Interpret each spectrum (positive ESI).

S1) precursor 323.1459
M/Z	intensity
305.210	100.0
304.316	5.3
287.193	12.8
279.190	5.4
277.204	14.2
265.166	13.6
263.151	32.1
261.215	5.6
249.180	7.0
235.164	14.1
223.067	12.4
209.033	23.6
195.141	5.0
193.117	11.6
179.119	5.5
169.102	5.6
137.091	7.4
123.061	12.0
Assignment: Ion formula probably C15H24NaO6+. A better scan would help confirm this. Some main peaks are unassigned, so the spectrum may be mixed. tR 2.9 min.

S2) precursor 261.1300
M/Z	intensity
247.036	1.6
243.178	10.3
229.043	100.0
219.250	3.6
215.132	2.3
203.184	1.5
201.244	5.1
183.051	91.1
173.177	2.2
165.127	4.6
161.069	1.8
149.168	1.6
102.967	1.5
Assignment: Ion formula C10H22NaO6+; adduct and structure open. Another ion of the same compound would help confirm this. tR 2.6 min.

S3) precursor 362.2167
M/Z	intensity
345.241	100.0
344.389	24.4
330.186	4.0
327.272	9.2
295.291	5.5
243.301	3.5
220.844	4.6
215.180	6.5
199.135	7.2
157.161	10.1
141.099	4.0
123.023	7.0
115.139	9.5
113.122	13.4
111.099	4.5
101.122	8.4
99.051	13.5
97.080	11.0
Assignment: Ion formula C17H32NO7+; adduct and structure open. A better scan would help confirm this. Some main peaks are unassigned, so the spectrum may be mixed. tR 2.5 min.

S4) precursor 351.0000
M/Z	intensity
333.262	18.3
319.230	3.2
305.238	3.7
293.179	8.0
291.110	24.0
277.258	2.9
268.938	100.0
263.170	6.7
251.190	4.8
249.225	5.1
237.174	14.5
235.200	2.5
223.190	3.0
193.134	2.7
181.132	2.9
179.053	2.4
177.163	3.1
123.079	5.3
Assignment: Likely salt cluster ion: C8H12O8Na5+. A better scan would help confirm this. tR 2.7 min.

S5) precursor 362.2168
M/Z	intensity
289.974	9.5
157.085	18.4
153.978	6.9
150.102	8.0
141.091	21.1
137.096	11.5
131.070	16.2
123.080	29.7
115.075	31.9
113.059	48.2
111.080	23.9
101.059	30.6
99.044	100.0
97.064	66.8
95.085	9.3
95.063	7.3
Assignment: Likely formula C17H28O7 ([M+NH4]+, ion C17H32NO7+). tR 2.9 min.
Assigned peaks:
- 95.085 C7H11+
- 97.064 C6H9O+
- 99.044 C5H7O2+
- 101.059 C5H9O2+
- 111.080 C7H11O+
- 113.059 C6H9O2+
- 115.075 C6H11O2+
- 123.080 C8H11O+
- 131.070 C6H11O3+
- 137.096 C9H13O+
- 141.091 C8H13O2+
- 157.085 C8H13O3+

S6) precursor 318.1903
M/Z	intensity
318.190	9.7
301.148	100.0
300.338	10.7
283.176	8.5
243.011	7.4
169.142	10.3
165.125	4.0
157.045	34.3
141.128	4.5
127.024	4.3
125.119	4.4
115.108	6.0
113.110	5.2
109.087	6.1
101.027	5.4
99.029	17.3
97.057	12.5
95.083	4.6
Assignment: Ion formula C15H28NO6+; adduct and structure open. A better scan would help confirm this. Some main peaks are unassigned, so the spectrum may be mixed. tR 2.9 min.

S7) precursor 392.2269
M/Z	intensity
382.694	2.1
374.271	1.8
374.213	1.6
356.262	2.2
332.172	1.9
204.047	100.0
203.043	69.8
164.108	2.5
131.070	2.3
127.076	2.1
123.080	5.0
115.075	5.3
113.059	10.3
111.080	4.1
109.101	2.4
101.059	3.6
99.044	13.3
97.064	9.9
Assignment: Small ions: 115.075 C6H11O2+, 113.059 C6H9O2+, 99.044 C5H7O2+. No formula scored well. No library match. tR 3.2 min.

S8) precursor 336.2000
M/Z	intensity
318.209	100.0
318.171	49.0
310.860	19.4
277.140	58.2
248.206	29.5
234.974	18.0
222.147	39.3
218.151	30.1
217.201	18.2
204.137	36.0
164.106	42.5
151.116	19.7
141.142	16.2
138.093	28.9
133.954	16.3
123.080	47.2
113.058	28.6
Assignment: Ion formula probably C15H30NO7+. Another ion of the same compound would help confirm this. tR 3.1 min.

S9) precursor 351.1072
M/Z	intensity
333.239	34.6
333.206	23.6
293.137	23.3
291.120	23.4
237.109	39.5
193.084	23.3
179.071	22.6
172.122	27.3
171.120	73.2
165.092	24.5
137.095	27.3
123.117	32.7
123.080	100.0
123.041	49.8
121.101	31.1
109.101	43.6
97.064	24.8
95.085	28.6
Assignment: Ion formula probably C15H21ClN2NaO4+. tR 2.5 min.
Possible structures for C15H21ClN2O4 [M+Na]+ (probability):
- COC(=O)NC(CC(C)C)C(=O)Nc1cc(OC)ccc1Cl: 0.40
- something else: 0.60
Assigned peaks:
- 95.085 C7H11+
- 97.064 C6H9O+
- 109.101 C8H13+
- 121.101 C9H13+
- 123.041 C5H8NaO2+
- 123.080 C8H11O+
- 123.117 C9H15+
- 137.095 C9H13O+
- 179.071 C10H11O3+ (C5H10ClN2NaO lost)
- 193.084 C9H14NaO3+ (C6H7ClN2O lost)
- 237.109 C11H18NaO4+ (C4H3ClN2 lost)

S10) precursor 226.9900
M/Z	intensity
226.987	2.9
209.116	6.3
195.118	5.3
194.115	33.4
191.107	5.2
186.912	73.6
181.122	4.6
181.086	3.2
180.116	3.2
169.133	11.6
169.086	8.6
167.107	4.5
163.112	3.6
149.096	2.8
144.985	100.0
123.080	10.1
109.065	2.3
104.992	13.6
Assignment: Likely inorganic or metal-containing ion. A better scan would help confirm this. tR 2.8 min.

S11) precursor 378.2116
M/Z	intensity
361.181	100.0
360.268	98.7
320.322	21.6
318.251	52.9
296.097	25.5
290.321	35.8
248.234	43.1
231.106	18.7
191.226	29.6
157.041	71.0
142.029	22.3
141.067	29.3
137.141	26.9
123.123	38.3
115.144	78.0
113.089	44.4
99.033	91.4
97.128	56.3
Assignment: No formula scored well. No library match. tR 2.6 min.

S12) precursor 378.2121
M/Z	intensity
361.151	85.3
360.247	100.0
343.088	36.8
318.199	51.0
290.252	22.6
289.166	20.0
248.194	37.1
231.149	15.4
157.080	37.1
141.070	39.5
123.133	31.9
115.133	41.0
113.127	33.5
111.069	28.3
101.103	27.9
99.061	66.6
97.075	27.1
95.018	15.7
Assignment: Small ions: 141.070 C11H9+, 97.075 C5H9N2+. No formula scored well. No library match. tR 2.8 min.

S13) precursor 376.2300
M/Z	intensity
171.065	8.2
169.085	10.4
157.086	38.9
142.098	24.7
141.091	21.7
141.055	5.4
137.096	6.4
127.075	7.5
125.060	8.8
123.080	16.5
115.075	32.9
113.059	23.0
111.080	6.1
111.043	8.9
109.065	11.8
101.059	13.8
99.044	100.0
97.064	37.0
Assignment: Small ions: 157.086 C8H13O3+, 141.091 C8H13O2+, 141.055 C7H9O3+, 137.096 C9H13O+, 125.060 C7H9O2+, 123.080 C8H11O+, 113.059 C6H9O2+, 109.065 C7H9O+, 97.064 C6H9O+. No formula scored well. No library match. tR 3.0 min.

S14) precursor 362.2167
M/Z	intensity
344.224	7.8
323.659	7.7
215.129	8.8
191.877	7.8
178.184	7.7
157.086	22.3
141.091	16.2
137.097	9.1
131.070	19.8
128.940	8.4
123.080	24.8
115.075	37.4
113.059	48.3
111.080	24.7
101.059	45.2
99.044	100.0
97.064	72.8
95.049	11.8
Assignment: Likely formula C17H28O7 ([M+NH4]+, ion C17H32NO7+). tR 2.5 min.
Assigned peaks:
- 95.049 C6H7O+
- 97.064 C6H9O+
- 99.044 C5H7O2+
- 101.059 C5H9O2+
- 111.080 C7H11O+
- 113.059 C6H9O2+
- 115.075 C6H11O2+
- 123.080 C8H11O+
- 131.070 C6H11O3+
- 137.097 C9H13O+
- 141.091 C8H13O2+
- 157.086 C8H13O3+

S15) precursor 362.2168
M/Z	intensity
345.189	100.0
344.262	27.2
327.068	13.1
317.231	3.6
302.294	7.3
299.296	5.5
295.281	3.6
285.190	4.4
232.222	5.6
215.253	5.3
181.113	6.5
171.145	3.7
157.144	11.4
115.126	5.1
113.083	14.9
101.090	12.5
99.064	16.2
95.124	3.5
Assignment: Likely formula C17H28O7 ([M+NH4]+, ion C17H32NO7+). A better scan would help confirm this. tR 2.9 min.
Assigned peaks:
- 345.189 C17H29O7+ (NH3 lost)

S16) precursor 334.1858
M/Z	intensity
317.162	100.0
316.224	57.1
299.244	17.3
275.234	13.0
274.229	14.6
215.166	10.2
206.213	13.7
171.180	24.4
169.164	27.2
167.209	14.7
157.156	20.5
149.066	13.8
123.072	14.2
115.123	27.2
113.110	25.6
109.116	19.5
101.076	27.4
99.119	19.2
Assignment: Ion formula probably C15H28NO7+. A better scan would help confirm this. tR 2.9 min.

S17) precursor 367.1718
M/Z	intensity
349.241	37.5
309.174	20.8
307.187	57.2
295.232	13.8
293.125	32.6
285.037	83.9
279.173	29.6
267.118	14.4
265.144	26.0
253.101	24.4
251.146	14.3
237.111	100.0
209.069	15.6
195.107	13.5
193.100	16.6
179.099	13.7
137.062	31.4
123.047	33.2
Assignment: Ion formula probably C17H28NaO7+. tR 2.6 min.

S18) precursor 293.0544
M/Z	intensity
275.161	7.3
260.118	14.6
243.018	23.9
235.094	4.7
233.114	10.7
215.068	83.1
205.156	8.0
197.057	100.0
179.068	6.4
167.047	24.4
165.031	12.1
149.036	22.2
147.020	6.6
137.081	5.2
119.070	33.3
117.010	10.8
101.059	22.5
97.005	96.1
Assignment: Likely inorganic or metal-containing ion. A better scan would help confirm this. tR 2.5 min.

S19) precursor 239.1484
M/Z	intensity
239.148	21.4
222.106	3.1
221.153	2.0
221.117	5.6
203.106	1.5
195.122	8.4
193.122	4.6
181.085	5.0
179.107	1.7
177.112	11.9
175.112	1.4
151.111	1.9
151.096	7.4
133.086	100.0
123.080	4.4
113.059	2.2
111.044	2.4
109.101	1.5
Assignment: Likely pentaethylene glycol, OCCOCCOCCOCCOCCO (C10H22O6, [M+H]+). Class: Organooxygen compounds. tR 2.5 min.
Possible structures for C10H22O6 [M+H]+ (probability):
- pentaethylene glycol, OCCOCCOCCOCCOCCO: 0.89
- something else: 0.11
Assigned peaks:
- 123.080 C8H11O+ (C2H12O5 lost)
- 133.086 C6H13O3+ (piece *CCOCCOCCO)
- 151.096 C6H15O4+ (piece *OCCOCCOCCO)
- 177.112 C8H17O4+ (piece *CCOCCOCCOCCO)
- 195.122 C8H19O5+ (C2H4O lost)
- 239.148 precursor

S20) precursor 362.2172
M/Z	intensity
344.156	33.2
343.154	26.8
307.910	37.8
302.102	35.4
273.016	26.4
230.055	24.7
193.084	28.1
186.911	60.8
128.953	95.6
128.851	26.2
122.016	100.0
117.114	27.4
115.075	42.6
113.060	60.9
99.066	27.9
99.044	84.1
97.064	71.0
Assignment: Ion formula C17H32NO7+; adduct and structure open. A better scan would help confirm this. tR 2.7 min.

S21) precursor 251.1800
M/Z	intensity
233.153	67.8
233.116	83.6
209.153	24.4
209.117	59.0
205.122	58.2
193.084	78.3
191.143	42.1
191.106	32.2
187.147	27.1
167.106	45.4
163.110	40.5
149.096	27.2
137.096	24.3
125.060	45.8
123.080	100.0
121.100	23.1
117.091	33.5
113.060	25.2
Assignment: Small ions: 121.100 C9H13+, 117.091 C6H13O2+. No formula scored well. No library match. tR 3.0 min.

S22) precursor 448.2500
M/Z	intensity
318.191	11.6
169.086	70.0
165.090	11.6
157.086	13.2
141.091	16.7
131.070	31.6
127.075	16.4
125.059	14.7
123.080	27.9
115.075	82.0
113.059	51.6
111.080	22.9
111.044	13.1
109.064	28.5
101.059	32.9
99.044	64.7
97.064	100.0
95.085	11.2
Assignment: Ion formula probably C21H38NO9+. tR 3.2 min.
Assigned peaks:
- 95.085 C7H11+
- 97.064 C6H9O+
- 99.044 C5H7O2+
- 101.059 C5H9O2+
- 109.064 C7H9O+
- 111.044 C6H7O2+
- 111.080 C7H11O+
- 113.059 C6H9O2+
- 115.075 C6H11O2+
- 123.080 C8H11O+
- 125.059 C7H9O2+
- 127.075 C7H11O2+
- 131.070 C6H11O3+
- 141.091 C8H13O2+
- 157.086 C8H13O3+
- 165.090 C10H13O2+
- 169.086 C9H13O3+
- 318.191 C15H28NO6+ (C6H10O3 lost)

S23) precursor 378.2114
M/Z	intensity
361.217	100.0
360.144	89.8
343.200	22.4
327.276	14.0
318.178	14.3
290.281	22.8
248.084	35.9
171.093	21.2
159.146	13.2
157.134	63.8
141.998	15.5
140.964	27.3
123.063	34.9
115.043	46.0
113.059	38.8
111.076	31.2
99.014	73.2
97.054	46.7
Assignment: Ion formula probably C17H32NO8+. A better scan would help confirm this. Some main peaks are unassigned, so the spectrum may be mixed. tR 3.2 min.

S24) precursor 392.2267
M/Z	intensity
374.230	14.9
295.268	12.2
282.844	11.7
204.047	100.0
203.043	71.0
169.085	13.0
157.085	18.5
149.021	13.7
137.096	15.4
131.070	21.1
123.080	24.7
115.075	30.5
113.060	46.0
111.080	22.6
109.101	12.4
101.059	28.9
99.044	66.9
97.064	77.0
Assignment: Ion formula probably C19H30N5O4+. A better scan would help confirm this. tR 2.9 min.
Assigned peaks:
- 97.064 C6H9O+
- 99.044 C5H7O2+
- 101.059 C5H9O2+
- 109.101 C8H13+
- 111.080 C7H11O+
- 113.060 C6H9O2+
- 115.075 C6H11O2+
- 123.080 C8H11O+
- 131.070 C6H11O3+
- 137.096 C9H13O+
- 157.085 C8H13O3+
- 169.085 C9H13O3+
- 203.043 C8H5N5O2+•

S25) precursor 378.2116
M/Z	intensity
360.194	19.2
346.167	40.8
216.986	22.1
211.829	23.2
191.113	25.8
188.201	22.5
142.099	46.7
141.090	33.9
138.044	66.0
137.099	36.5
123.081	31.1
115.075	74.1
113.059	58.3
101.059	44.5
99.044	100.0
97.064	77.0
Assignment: Small ions: 115.075 C6H11O2+, 113.059 C6H9O2+, 101.059 C5H9O2+, 99.044 C5H7O2+. Tentative formulas, best first: C17H32NO8+, score 0.44. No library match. tR 2.6 min.

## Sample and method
Organism or sample type: Homo sapiens
MS platform: LTQ Velos ETD
Preparation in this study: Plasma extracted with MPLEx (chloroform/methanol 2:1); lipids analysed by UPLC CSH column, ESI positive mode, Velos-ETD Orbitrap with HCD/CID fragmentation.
Material: blood plasma
Method: LC-MS/MS lipidomics, positive mode
Data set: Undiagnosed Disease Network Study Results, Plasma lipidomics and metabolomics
